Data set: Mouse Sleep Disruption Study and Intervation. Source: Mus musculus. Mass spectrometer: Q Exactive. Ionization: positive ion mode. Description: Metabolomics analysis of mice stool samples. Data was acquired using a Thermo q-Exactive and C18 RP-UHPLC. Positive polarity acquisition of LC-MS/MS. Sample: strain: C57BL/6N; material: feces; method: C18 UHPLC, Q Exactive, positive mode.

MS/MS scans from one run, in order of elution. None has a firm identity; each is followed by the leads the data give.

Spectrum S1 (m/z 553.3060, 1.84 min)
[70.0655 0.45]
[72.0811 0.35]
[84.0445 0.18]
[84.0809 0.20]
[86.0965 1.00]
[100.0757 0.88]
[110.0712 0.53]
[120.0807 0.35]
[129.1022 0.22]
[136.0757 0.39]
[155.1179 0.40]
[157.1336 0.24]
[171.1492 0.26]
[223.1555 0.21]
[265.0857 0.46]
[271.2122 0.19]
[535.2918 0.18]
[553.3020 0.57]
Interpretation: Low-mass fragments fit 155.1179 C8H15N2O+, 100.0757 C5H10NO+, 86.0965 C5H12N+, 72.0811 C4H10N+, 70.0655 C4H8N+. Possible markers: 86.0965 (leucine or isoleucine immonium), 70.0655 (proline immonium). Formula candidates: C27H45N4O6S+ 0.13.

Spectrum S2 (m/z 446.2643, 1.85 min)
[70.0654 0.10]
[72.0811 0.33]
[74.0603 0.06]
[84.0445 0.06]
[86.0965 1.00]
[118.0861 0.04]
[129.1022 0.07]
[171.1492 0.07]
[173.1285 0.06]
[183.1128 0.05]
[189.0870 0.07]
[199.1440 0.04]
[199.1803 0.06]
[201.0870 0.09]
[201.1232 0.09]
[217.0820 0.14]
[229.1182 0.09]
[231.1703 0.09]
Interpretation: Low-mass fragments fit 173.1285 C8H17N2O2+, 86.0965 C5H12N+, 84.0445 C4H6NO+, 72.0811 C4H10N+, 70.0654 C4H8N+. Possible markers: 86.0965 (leucine or isoleucine immonium). Formula candidates: C24H36N3O5+ 0.32.

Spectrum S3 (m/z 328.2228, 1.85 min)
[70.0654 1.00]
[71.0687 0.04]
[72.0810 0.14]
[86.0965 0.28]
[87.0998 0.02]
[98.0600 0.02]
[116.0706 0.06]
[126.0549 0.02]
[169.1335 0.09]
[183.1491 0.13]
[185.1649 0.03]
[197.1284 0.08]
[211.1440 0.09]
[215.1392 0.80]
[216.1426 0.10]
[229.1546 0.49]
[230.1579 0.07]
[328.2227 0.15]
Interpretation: [M+H]+ of C16H29N3O4; a weak lead is CCC(C)C(NC(=O)C1CCCN1C(=O)C(N)C(C)C)C(=O)O or something close to it. Confidence 0.52.
Ranked candidates for C16H29N3O4 [M+H]+: Ile-Pro-Val, CCC(C)C(N)C(=O)N1CCCC1C(=O)NC(C(=O)O)C(C)C 0.28 | Leu-Pro-Val, CC(C)CC(N)C(=O)N1CCCC1C(=O)NC(C(=O)O)C(C)C 0.10 | CCC(C)C(NC(=O)C1CCCN1C(=O)C(N)C(C)C)C(=O)O 0.03 | something else 0.59

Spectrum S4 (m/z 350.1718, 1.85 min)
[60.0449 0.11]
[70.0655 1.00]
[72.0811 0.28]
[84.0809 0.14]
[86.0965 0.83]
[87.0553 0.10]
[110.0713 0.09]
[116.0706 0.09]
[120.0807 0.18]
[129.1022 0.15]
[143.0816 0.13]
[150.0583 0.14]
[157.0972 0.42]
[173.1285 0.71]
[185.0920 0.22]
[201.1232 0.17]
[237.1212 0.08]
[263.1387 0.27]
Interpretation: Peaks explained: 86.0965 C5H12N+, 70.0655 C4H8N+. Likely formula C14H27N3O5S ([M+H]+, ion C14H28N3O5S+). Likely class: Carboxylic acids and derivatives. Confidence 0.96.
Ranked candidates for C14H27N3O5S [M+H]+: Ser-Ile-Met, CCC(C)C(NC(=O)C(N)CO)C(=O)NC(CCSC)C(=O)O 0.30 | Ser-Leu-Met, CSCCC(NC(=O)C(CC(C)C)NC(=O)C(N)CO)C(=O)O 0.16 | something else 0.54

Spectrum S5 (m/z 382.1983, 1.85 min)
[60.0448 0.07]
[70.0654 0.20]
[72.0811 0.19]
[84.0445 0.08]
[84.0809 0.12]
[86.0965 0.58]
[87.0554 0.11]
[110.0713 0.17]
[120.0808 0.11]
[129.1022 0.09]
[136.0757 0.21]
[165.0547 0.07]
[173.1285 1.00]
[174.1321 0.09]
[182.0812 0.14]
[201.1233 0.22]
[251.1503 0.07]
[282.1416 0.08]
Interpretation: Fragments: 201.1233 C9H17N2O3+, 173.1285 C8H17N2O2+, 86.0965 C5H12N+. Likely formula C18H27N3O6 ([M+H]+, ion C18H28N3O6+). Likely class: Polypeptides. Confidence 0.99.
Ranked candidates for C18H27N3O6 [M+H]+: Ser-Leu-Tyr, CC(C)CC(NC(=O)C(N)CO)C(=O)NC(Cc1ccc(O)cc1)C(=O)O 0.30 | Ser-Ile-Tyr, CCC(C)C(NC(=O)C(N)CO)C(=O)NC(Cc1ccc(O)cc1)C(=O)O 0.12 | something else 0.58

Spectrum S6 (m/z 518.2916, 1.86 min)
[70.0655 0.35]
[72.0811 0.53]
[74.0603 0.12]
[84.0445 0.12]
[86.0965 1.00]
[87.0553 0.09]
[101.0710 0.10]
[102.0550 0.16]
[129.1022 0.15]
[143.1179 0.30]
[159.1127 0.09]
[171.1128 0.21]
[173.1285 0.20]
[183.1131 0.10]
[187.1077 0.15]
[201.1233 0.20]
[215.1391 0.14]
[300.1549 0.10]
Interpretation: Low-mass fragments fit 173.1285 C8H17N2O2+, 143.1179 C7H15N2O+, 86.0965 C5H12N+, 72.0811 C4H10N+, 70.0655 C4H8N+. Possible markers: 86.0965 (leucine or isoleucine immonium), 70.0655 (proline immonium).

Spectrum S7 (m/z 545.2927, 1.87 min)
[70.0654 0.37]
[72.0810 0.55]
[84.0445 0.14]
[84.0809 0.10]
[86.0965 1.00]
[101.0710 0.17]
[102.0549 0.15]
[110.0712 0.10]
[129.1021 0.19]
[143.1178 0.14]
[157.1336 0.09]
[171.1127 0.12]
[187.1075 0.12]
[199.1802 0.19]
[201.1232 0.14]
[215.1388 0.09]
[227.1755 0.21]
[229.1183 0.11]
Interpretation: Ion formula probably C23H41N6O9+. The call may need more than this one scan. Confidence 0.62.

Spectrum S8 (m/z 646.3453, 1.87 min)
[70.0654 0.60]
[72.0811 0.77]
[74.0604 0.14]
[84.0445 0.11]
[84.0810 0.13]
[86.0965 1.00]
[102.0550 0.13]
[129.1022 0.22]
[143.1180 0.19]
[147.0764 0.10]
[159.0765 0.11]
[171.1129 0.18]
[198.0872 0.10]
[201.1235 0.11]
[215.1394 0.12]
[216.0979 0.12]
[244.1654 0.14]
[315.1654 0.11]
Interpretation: Low-mass fragments fit 143.1180 C7H15N2O+, 86.0965 C5H12N+, 74.0604 C3H8NO+, 72.0811 C4H10N+, 70.0654 C4H8N+. Possible markers: 86.0965 (leucine or isoleucine immonium), 70.0654 (proline immonium).
